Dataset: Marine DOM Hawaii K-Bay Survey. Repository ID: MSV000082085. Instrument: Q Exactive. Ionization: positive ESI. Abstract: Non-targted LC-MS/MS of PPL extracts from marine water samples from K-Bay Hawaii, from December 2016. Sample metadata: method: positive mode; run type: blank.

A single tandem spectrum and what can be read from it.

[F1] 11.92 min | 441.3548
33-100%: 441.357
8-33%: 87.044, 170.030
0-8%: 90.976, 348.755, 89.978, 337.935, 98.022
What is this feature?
The ion is C24H50NaO5+. This ion alone may not settle the call.
